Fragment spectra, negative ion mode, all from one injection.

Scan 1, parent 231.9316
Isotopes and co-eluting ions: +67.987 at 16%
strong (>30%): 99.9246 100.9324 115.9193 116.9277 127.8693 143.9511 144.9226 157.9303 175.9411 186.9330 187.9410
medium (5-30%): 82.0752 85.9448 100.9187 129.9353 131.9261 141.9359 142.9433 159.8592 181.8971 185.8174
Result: Reads as inorganic or metal-containing ion. Confidence 0.80. RT 1368 s. Energy setting: 25.

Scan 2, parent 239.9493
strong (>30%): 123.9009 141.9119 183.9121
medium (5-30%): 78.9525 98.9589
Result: Reads as inorganic or metal-containing ion. Confidence 0.65. RT 1370 s. Energy setting: 25.

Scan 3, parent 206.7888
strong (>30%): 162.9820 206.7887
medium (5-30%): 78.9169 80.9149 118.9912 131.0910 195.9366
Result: Reads as inorganic or metal-containing ion. Confidence 0.80. The spectrum may be mixed. RT 1370 s. Energy setting: 25.

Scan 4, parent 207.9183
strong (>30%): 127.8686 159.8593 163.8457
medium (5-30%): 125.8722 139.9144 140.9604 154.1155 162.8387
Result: Reads as inorganic or metal-containing ion. Confidence 0.65. The spectrum may be mixed. RT 1370 s. Energy setting: 25.

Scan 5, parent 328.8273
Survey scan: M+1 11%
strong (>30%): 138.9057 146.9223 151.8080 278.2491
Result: Reads as inorganic or metal-containing ion. Confidence 0.65. RT 1370 s. Energy setting: 25.

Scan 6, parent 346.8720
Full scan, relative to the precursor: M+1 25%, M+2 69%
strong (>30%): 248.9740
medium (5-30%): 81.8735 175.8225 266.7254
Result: Reads as inorganic or metal-containing ion. Confidence 0.65. RT 1372 s. Energy setting: 25.

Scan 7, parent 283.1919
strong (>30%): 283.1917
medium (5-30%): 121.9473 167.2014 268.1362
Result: Tentative composition C16H27O4-. The spectrum may be mixed. RT 1403 s. Energy setting: 25.

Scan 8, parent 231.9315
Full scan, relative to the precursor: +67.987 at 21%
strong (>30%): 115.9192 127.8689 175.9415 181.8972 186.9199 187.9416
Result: Reads as inorganic or metal-containing ion. Confidence 0.80. RT 1422 s. Energy setting: 25.

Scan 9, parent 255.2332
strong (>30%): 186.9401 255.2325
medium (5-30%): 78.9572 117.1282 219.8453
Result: Tentative composition C16H31O2-. Much of the strong signal is not assigned to this ion. The spectrum may be mixed. RT 1423 s. Energy setting: 25.

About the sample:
Sample origin: Homo sapiens
MS platform: Thermo Q Exactive Orbitrap
Preparation in this study: Cell pellets extracted with methanol-chloroform, organic phase dried and reconstituted in 50% isopropanol/acetonitrile; reversed-phase C18 UPLC (CSH), Q Exactive Orbitrap, DDA, positive and negative modes.
Material: renal cancer cells
Method: negative ion mode
Medium: DMEM with 10% fetal bovine serum
Strain: RCC4
Genotype: STBD1 knockdown (shSTBD1)
Extract: methanol-chloroform lipid extraction
Dataset: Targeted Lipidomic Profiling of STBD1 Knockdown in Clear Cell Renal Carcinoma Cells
